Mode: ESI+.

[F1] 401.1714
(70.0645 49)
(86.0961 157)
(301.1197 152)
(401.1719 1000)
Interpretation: Likely formula C16H30N2O6S ([M+Na]+, ion C16H30N2NaO6S+). This ion alone may not settle the call. (p = 0.88). It comes off at 318 s.

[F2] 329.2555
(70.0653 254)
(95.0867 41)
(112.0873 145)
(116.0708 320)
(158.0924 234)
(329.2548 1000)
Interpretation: Ion formula probably C16H33N4O3+. Likely class: Carboxylic acids and derivatives. (p = 0.63). It comes off at 520 s.

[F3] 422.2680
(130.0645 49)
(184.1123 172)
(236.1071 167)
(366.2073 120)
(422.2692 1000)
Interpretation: Fragment formulas: 366.2073 C23H28NO3+, 236.1071 C16H14NO+, 184.1123 C13H14N+, 130.0645 C9H8N+. Ion formula probably C27H36NO3+. (p = 0.59). It comes off at 932 s.
Possible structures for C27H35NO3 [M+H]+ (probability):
CC1(C)OC23CCC4(C)C(O)(CCC5Cc6c([nH]c7ccccc67)C54C)C2CCC1O3: 0.05
CC(C)(O)C1CC2OC23C(CCC2(C)C3CCC3Cc4c([nH]c5ccccc45)C32C)O1: 0.03
CC1C(C(C)(C)O)OC2CCC3(C)C(CC4Cc5c([nH]c6ccccc56)C43C)C23OC13: 0.03
beta-PC-M6, CC(C)(O)C1OC2CCC3(C)C(CCC4Cc5c([nH]c6ccccc56)C43C)C2=CC1O: 0.03
not listed: 0.86

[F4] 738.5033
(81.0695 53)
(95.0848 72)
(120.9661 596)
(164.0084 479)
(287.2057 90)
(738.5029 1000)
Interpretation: Fragment formulas: 164.0084 C2H8NNaO4P+, 95.0848 C7H11+, 81.0695 C6H9+. Ion formula C39H74NNaO8P+; adduct and structure open. It comes off at 986 s.

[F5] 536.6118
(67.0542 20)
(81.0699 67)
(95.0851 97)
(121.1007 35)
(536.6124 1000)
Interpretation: Ion formula C37H78N+; adduct and structure open. It comes off at 1199 s.

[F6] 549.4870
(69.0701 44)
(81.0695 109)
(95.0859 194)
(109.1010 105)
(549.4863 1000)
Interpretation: Fragment formulas: 109.1010 C8H13+, 95.0859 C7H11+, 81.0695 C6H9+. Ion formula probably C35H65O4+. (p = 0.53). It comes off at 1227 s.

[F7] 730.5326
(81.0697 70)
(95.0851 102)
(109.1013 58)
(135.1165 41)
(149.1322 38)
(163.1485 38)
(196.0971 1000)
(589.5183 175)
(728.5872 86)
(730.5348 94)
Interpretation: Assigned ions: 589.5183 C38H69O4+, 196.0971 C10H14NO3+, 95.0851 C7H11+. Likely formula C40H76NO8P ([M+H]+, ion C40H77NO8P+). Likely class: Glycerophospholipids. (p = 0.81). It comes off at 1381 s.

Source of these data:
Source: Vibrio
Acquired on: impact II
Study design: Bacteria isolated from Scleractinia corals were cultured on agar or in broth and extracted, either wet or lyophilized. Extracts were tested for activity against pathogenic Vibrio, relevant to Stony Coral Tissue Loss Disease. Media, solvent and LC-MS blanks are included.
Sample: medium: agar; extract: Wet; strain: Of7-H2
Title: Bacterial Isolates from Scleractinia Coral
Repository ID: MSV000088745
